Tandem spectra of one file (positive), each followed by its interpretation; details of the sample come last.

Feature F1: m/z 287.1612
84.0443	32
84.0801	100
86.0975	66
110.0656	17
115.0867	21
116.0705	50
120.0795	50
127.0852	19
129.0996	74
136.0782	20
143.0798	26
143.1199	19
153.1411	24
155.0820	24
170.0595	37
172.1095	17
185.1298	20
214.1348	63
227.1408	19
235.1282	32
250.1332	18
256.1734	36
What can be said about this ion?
Best ion formula, uncertain: C13H23N2O5+. This spectrum alone may not be enough to confirm it. Elutes at 142 s.

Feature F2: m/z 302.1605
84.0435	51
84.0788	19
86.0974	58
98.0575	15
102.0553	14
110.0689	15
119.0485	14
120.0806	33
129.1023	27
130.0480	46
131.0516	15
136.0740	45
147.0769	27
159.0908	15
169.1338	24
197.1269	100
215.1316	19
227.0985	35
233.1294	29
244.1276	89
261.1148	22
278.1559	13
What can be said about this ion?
Fragments with one fitting formula: 169.1338 C9H17N2O+, 159.0908 C10H11N2+, 120.0806 C8H10N+, 102.0553 C4H8NO2+, 86.0974 C5H12N+. Elutes at 135 s.

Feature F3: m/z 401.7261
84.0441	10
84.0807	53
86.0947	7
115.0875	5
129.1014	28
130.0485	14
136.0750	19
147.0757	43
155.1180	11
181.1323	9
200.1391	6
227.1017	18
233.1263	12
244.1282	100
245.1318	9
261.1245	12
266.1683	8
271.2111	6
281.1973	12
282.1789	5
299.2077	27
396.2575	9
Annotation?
Fragments with one fitting formula: 84.0807 C5H10N+, 84.0441 C4H6NO+. Elutes at 130 s.

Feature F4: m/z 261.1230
84.0792	6
86.0586	8	C4H8NO+
91.0558	6
103.0513	4
114.0532	6
116.0692	27	C5H10NO2+
120.0804	100	C8H10N+
121.0852	12
129.1010	9	C6H13N2O+
137.0753	4
146.0599	5	C9H8NO+
158.0981	5
170.0701	14
170.1004	4
187.1222	13	C12H15N2+ loss of C2H2O3
215.1153	25
219.1189	7
220.1188	4
233.1283	7	C13H17N2O2+ loss of CO
242.1567	4
250.1390	4
261.1220	59	C14H17N2O3+ precursor
What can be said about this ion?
Tentatively cyclo(Phe-4-Hyp), O=C1C(Cc2ccccc2)N=C(O)C2CC(O)CN12 (C14H16N2O3, [M+H]+). Estimated probability 0.54. Elutes at 137 s.
Candidates for C14H16N2O3 [M+H]+, with the chance of each: cyclo(Phe-4-Hyp), O=C1C(Cc2ccccc2)N=C(O)C2CC(O)CN12 54%; cyclo(-L-Phe-D-6-Hyp), O=C1C(Cc2ccccc2)N=C(O)C2(O)CCCN12 10%; O=C1NC(Cc2ccccc2)C(=O)N2CCC(O)C12 6%; 3S-hydroxylcyclo(S-Pro-S-Phe), O=C1NC(Cc2ccccc2)C(=O)N2C(O)CCC12 4%; something else 26%

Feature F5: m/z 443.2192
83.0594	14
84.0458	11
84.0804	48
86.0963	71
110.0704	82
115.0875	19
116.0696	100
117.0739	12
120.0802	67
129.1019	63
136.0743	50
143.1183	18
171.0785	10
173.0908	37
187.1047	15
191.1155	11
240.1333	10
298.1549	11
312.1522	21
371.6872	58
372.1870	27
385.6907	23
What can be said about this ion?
Fragments with one fitting formula: 143.1183 C7H15N2O+, 120.0802 C8H10N+, 116.0696 C5H10NO2+, 115.0875 C5H11N2O+, 86.0963 C5H12N+, 84.0804 C5H10N+. Elutes at 144 s.

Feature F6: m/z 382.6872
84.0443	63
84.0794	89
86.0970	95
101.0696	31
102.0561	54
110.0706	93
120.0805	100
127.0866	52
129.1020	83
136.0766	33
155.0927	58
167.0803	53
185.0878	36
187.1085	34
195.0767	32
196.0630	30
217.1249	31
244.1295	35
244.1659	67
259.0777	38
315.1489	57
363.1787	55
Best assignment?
Fragments with one fitting formula: 120.0805 C8H10N+, 101.0696 C4H9N2O+, 86.0970 C5H12N+, 84.0794 C5H10N+, 84.0443 C4H6NO+. Elutes at 134 s.

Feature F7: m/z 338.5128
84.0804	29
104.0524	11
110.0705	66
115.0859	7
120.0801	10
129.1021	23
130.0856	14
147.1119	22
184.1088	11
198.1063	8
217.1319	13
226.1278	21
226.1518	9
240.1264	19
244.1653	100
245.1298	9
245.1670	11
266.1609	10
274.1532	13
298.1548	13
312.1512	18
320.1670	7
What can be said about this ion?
Fragments with one fitting formula: 120.0801 C8H10N+, 115.0859 C5H11N2O+, 84.0804 C5H10N+. Elutes at 131 s.

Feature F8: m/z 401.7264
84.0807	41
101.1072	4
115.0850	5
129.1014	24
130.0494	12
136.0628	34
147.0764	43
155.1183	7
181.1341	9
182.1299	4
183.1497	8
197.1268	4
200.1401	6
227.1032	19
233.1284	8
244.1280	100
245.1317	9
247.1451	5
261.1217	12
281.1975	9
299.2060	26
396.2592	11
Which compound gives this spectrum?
Fragments with one fitting formula: 155.1183 C8H15N2O+, 130.0494 C5H8NO3+, 115.0850 C5H11N2O+, 84.0807 C5H10N+. Elutes at 131 s.

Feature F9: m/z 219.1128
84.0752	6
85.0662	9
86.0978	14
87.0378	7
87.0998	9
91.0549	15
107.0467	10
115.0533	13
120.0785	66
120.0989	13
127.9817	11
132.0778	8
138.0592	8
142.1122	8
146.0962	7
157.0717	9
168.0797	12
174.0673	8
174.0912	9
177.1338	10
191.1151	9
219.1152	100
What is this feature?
Losses from the precursor: CH3NO to 174.0912. Fragments with one fitting formula: 146.0962 C10H12N+, 91.0549 C7H7+. Elutes at 138 s.

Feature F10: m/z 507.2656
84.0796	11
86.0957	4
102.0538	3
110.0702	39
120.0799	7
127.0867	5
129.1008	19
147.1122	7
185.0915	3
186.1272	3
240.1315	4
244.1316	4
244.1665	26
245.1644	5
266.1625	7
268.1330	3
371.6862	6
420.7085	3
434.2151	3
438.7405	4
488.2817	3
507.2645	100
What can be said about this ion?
Fragments with one fitting formula: 120.0799 C8H10N+, 102.0538 C4H8NO2+, 86.0957 C5H12N+, 84.0796 C5H10N+. Elutes at 132 s.

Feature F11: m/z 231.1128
118.0653	6	C8H8N+
120.0480	6
130.0643	18	C9H8N+
138.0354	6
143.0720	20	C10H9N+•
146.0640	7
150.0578	5
154.0634	7
156.0802	5	C11H10N+ loss of C2H5NO2
157.0921	6
158.0954	95	C11H12N+ loss of C2H3NO2
159.0990	16
168.0818	12
170.0982	5
181.0986	11
182.0990	24
183.1078	6
184.0423	100
185.0482	7
188.0702	18	C11H10NO2+ loss of C2H5N
214.0848	36	C13H12NO2+ loss of NH3
231.1117	35	C13H15N2O2+ precursor
Best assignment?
C13H15N2O2+; most likely C13H14N2O2 as [M+H]+. No structure assigned. Estimated probability 0.81. Elutes at 131 s.
Candidates for C13H14N2O2 [M+H]+, with the chance of each: Tetrahydroharman-3-carboxylic acid, CC1NC(C(=O)O)Cc2c1[nH]c1ccccc21 21%; something else 79%

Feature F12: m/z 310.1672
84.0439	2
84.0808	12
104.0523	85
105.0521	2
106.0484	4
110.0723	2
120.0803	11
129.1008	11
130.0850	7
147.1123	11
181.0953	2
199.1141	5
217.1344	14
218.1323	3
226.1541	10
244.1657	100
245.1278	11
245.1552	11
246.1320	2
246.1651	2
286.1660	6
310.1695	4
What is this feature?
Fragments with one fitting formula: 120.0803 C8H10N+, 84.0808 C5H10N+. Tentative formulas, best first: C13H28NO5S+ (72% of fragment height). Elutes at 142 s.

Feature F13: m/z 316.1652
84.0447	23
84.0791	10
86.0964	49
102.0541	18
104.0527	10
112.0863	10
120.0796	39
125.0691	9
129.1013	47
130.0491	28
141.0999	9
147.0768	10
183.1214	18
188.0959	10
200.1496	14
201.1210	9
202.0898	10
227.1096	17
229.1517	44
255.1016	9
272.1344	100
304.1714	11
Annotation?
Fragments with one fitting formula: 130.0491 C5H8NO3+, 102.0541 C4H8NO2+, 86.0964 C5H12N+, 84.0447 C4H6NO+. Elutes at 140 s.

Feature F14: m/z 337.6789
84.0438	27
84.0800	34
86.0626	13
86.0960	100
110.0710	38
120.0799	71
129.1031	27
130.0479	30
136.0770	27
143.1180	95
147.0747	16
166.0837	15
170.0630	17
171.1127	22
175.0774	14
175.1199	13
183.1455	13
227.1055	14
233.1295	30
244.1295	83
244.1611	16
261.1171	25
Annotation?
Fragments with one fitting formula: 120.0799 C8H10N+, 86.0960 C5H12N+, 84.0800 C5H10N+, 84.0438 C4H6NO+. Elutes at 141 s.

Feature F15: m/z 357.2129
84.0440	28	C4H6NO+
84.0808	40	C5H10N+
86.0961	100	C5H12N+
102.0549	19	C4H8NO2+
110.0692	19
115.0865	27	C5H11N2O+
120.0815	34	C8H10N+
129.0661	12	C5H9N2O2+
129.1015	71	C6H13N2O+
130.0490	16	C5H8NO3+
130.0640	12	C9H8N+
148.0596	45	C5H10NO4+
156.0753	14	C6H10N3O2+
196.1433	12	C10H18N3O+
215.1286	10	C11H19O4+
226.1196	47
227.1472	10
235.1177	10
261.1436	24	C11H21N2O5+ loss of C5H8N2
301.1675	12
322.1738	14	C16H24N3O4+ loss of H2O + NH3
339.1975	10
Best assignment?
C16H29N4O5+; most likely C16H28N4O5 as [M+H]+. No structure assigned. Estimated probability 0.70. Elutes at 138 s.

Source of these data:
Species named by the depositors: Homo sapiens
Acquired on: maXis
Medium: reinforced clostridial medium
Material: culture supernatant
Strain: Propionibacterium acnes HL030PA2
Method: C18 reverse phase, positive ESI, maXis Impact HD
Setting: anaerobic
Extract: SPE, 100% methanol elution
Study: HMP cultures full set
Accession: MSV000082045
